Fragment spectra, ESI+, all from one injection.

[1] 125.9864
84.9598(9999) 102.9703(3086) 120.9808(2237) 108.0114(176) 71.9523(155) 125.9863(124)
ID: Probably not a sample metabolite as such: calcium adduct ion, CaC3H4NO2+. Observed at 503 s.

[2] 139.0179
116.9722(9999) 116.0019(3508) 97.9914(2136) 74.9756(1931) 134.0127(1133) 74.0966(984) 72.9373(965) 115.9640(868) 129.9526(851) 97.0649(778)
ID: Likely inorganic or metal-containing ion. Observed at 505 s.

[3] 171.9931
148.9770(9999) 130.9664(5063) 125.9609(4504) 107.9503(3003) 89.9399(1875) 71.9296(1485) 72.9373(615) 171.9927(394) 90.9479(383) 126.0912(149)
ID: Likely inorganic or metal-containing ion. Observed at 507 s.

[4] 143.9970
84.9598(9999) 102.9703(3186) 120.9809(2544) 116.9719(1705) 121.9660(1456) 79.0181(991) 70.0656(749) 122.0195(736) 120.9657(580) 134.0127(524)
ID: Probably not a sample metabolite as such: calcium adduct ion, CaC3H6NO3+. Observed at 508 s.

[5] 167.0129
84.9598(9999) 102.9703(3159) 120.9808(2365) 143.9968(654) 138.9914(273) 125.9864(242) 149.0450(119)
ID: Likely inorganic or metal-containing ion. Observed at 509 s.

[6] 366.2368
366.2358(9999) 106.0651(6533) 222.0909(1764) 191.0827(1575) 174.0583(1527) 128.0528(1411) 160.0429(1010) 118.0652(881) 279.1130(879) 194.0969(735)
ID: Small ions: 118.0652 C8H8N+, 106.0651 C7H8N+. Observed at 512 s.

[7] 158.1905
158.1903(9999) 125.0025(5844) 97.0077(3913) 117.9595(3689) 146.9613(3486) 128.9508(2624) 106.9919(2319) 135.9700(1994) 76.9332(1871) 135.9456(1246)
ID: Best ion formula, uncertain: C10H24N+. The call may need more than this one scan. Some main peaks are unassigned, so the spectrum may be mixed. Observed at 515 s.

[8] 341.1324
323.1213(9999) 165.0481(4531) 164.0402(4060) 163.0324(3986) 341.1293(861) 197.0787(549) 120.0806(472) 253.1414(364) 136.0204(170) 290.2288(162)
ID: Best ion formula, uncertain: C19H21N2O2S+. Observed at 518 s.
Peaks:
  120.0806: C8H10N+
  163.0324: C8H7N2S+
  164.0402: C8H8N2S+•
  165.0481: C8H9N2S+
  323.1213: C19H19N2OS+ (loss of H2O)
  341.1293: precursor

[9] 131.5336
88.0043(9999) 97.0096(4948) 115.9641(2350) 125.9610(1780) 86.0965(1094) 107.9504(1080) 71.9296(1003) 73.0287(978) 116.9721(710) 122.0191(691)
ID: No annotation. Observed at 518 s.

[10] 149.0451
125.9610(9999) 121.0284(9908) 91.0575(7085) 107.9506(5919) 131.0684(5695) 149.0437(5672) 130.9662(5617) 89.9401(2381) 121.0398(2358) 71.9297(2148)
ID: No annotation. Observed at 522 s.

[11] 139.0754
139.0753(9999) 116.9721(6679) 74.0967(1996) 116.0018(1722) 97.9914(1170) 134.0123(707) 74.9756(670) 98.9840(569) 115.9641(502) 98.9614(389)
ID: Best ion formula, uncertain: C8H11O2+. Some main peaks are unassigned, so the spectrum may be mixed. Observed at 529 s.

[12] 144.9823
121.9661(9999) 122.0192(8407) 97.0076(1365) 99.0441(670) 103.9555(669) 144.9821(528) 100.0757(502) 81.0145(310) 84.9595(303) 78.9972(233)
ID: Unassigned. Observed at 530 s.

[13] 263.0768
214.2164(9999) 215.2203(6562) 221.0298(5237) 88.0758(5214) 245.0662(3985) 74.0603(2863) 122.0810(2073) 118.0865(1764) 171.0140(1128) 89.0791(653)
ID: Losses from the precursor: H2O to 245.0662, C3H6 to 221.0298. Small ions: 88.0758 C4H10NO+, 74.0603 C3H8NO+. Observed at 539 s.

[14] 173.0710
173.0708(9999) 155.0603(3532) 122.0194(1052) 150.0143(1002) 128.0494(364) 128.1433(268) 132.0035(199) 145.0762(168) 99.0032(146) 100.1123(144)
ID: Ion C10H9N2O+, likely [M+H]+ of C10H8N2O; structure open. Observed at 541 s.
Peaks:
  128.0494: C9H6N+ (loss of CH3NO)
  145.0762: C9H9N2+ (loss of CO)
  155.0603: C10H7N2+ (loss of H2O)
  173.0708: precursor

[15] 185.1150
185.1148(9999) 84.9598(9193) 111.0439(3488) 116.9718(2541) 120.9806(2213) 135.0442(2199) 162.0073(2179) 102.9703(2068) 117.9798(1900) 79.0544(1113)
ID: Small ions: 111.0439 C6H7O2+. Observed at 542 s.

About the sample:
The study covers: Penicillium, Ampelomyces
Mass spectrometer: Q Exactive
Method: Q Exactive, Scherzo column
Time: 1 week
Material: fungal mycelium culture extract
Title: Fungal symbiont annotation validation
Accession: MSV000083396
